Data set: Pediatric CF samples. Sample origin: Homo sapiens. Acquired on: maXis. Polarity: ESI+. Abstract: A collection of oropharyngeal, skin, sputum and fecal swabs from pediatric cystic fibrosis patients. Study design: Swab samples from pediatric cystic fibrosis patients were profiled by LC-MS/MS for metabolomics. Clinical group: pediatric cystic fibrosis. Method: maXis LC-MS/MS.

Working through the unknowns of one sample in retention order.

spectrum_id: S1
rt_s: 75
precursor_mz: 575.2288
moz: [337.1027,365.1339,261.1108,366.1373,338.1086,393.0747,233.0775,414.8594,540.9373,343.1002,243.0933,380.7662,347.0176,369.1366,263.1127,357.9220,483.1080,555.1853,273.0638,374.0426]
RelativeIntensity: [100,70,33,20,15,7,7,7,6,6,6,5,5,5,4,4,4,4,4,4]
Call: No formula scored well. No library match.

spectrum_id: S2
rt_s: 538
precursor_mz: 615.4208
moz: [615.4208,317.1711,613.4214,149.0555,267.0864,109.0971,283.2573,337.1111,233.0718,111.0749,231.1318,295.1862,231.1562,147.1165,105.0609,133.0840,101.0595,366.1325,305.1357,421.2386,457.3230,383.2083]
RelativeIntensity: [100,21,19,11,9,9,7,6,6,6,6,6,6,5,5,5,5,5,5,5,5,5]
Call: Fragments with one fitting formula: 147.1165 C11H15+, 101.0595 C5H9O2+. No formula scored well. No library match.

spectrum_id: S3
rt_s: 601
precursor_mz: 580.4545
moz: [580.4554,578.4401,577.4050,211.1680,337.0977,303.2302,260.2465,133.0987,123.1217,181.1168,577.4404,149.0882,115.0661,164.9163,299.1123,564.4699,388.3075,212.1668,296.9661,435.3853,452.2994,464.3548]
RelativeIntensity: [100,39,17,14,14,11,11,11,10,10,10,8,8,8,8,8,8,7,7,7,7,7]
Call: Tentative composition C34H62NO6+.

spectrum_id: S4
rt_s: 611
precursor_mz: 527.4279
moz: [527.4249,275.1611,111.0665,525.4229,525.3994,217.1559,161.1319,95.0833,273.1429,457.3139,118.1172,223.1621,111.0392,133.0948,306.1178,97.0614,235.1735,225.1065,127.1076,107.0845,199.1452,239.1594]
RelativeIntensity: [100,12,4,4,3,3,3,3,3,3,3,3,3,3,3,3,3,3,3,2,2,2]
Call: Fragments with one fitting formula: 161.1319 C12H17+, 107.0845 C8H11+. No formula scored well. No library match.

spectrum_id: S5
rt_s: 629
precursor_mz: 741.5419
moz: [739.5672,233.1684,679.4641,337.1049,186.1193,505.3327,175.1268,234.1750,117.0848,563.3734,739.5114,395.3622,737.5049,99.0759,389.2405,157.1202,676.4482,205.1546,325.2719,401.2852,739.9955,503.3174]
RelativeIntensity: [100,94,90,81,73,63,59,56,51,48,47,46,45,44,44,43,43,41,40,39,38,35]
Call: Tentative composition C42H78O8P+. This ion alone may not settle the call.

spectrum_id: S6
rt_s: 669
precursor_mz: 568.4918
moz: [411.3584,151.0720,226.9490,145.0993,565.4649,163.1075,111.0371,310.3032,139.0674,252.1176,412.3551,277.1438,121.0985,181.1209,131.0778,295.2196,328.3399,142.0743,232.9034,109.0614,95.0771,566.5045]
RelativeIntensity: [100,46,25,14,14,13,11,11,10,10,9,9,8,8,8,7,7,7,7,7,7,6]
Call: Fragments with one fitting formula: 163.1075 C6H15N2O3+. No formula scored well. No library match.

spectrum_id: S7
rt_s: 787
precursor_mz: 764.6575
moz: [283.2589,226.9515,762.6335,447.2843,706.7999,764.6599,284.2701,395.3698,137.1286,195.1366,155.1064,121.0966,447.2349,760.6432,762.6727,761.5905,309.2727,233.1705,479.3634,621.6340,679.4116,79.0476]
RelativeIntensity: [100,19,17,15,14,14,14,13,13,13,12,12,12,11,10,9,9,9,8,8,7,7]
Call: Fragments with one fitting formula: 155.1064 C9H15O2+, 121.0966 C4H13N2O2+. No formula scored well. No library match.
